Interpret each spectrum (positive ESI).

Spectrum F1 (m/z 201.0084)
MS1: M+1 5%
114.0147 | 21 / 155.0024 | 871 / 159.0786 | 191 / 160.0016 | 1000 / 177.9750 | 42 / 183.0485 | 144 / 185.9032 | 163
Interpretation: Likely inorganic or metal-containing ion. A better scan would help confirm this. Eluted at 86 s. Collision energy 35.

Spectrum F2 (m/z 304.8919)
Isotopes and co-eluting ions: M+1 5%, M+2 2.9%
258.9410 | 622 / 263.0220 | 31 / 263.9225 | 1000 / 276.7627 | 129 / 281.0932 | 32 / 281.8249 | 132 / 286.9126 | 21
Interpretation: Likely inorganic or metal-containing ion. Eluted at 87 s. Collision energy 35.

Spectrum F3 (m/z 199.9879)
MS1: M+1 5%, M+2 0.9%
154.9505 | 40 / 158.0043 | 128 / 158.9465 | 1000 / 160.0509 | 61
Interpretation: Likely inorganic or metal-containing ion. Eluted at 88 s. Collision energy 35.

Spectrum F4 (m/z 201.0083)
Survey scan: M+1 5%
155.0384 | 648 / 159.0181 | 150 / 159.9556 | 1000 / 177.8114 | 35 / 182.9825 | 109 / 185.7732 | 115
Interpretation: Likely inorganic or metal-containing ion. Eluted at 88 s. Collision energy 35.

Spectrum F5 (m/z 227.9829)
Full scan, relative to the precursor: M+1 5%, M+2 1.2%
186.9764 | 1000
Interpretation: Likely inorganic or metal-containing ion. A better scan would help confirm this. Eluted at 89 s. Collision energy 35.

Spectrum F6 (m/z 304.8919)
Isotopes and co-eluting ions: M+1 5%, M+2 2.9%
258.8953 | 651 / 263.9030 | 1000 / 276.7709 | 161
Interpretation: Likely inorganic or metal-containing ion. Eluted at 89 s. Collision energy 35.

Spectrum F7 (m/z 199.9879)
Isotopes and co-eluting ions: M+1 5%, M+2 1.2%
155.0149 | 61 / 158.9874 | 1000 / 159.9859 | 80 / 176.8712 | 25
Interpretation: Likely inorganic or metal-containing ion. Eluted at 90 s. Collision energy 35.

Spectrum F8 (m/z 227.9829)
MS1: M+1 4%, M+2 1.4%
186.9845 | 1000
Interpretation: Likely inorganic or metal-containing ion. A better scan would help confirm this. Eluted at 91 s. Collision energy 35.

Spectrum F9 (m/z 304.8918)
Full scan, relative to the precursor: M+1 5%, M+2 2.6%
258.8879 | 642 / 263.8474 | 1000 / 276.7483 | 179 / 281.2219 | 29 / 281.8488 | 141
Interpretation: Likely inorganic or metal-containing ion. Eluted at 91 s. Collision energy 35.

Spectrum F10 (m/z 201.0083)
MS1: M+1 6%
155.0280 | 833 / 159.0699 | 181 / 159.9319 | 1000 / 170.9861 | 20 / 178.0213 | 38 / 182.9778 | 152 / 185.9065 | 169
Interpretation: Likely inorganic or metal-containing ion. A better scan would help confirm this. Eluted at 93 s. Collision energy 35.

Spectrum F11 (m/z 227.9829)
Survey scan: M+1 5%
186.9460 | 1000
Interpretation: Likely inorganic or metal-containing ion. A better scan would help confirm this. Eluted at 93 s. Collision energy 35.

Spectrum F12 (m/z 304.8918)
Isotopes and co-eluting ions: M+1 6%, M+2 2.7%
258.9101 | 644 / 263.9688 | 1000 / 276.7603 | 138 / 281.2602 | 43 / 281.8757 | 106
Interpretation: Likely inorganic or metal-containing ion. Eluted at 94 s. Collision energy 35.

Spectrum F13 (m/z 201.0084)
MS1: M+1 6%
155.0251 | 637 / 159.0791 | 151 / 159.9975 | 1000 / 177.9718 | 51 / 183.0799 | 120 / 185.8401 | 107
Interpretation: Likely inorganic or metal-containing ion. A better scan would help confirm this. Eluted at 95 s. Collision energy 35.

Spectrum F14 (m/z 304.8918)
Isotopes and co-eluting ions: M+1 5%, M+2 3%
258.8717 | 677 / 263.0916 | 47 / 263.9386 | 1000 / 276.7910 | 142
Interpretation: Likely inorganic or metal-containing ion. Eluted at 96 s. Collision energy 35.

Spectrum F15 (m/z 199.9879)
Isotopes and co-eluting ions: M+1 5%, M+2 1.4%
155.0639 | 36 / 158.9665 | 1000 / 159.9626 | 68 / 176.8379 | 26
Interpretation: Likely inorganic or metal-containing ion. Eluted at 98 s. Collision energy 35.

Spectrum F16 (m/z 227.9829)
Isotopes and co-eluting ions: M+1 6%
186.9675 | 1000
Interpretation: Likely inorganic or metal-containing ion. A better scan would help confirm this. Eluted at 98 s. Collision energy 35.

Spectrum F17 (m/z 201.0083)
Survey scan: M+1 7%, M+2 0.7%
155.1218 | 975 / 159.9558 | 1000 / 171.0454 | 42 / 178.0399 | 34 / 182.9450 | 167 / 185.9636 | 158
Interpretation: Likely inorganic or metal-containing ion. A better scan would help confirm this. Eluted at 98 s. Collision energy 35.

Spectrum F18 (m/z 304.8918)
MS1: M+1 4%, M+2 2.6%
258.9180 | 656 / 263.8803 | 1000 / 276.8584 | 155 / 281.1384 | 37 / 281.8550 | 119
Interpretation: Likely inorganic or metal-containing ion. Eluted at 99 s. Collision energy 35.

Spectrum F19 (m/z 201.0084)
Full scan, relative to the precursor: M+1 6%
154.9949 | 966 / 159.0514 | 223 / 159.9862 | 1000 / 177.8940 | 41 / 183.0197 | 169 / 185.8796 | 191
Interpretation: Likely inorganic or metal-containing ion. A better scan would help confirm this. Eluted at 100 s. Collision energy 35.

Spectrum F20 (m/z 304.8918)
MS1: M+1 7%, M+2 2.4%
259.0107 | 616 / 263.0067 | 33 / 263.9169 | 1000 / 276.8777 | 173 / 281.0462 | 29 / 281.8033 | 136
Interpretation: Likely inorganic or metal-containing ion. A better scan would help confirm this. Eluted at 101 s. Collision energy 35.

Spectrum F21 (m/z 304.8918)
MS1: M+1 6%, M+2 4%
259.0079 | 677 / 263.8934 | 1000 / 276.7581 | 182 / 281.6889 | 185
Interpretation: Likely inorganic or metal-containing ion. Eluted at 103 s. Collision energy 35.

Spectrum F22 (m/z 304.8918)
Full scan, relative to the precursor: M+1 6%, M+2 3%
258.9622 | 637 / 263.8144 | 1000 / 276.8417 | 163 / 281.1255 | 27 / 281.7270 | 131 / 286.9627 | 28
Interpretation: Likely inorganic or metal-containing ion. Eluted at 106 s. Collision energy 35.

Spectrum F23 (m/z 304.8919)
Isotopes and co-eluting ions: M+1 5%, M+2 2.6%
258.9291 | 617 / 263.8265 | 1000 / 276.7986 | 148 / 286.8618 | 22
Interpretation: Likely inorganic or metal-containing ion. Eluted at 108 s. Collision energy 35.

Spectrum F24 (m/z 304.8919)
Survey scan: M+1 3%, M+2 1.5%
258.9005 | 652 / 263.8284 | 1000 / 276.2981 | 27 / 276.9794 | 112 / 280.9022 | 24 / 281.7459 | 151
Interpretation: Likely inorganic or metal-containing ion. Eluted at 110 s. Collision energy 35.

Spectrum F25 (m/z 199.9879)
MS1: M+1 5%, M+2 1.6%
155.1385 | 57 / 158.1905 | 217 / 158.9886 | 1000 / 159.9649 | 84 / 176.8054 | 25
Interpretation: Likely inorganic or metal-containing ion. A better scan would help confirm this. Eluted at 112 s. Collision energy 35.

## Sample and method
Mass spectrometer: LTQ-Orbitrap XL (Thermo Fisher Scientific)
Run details: blank injection
Project: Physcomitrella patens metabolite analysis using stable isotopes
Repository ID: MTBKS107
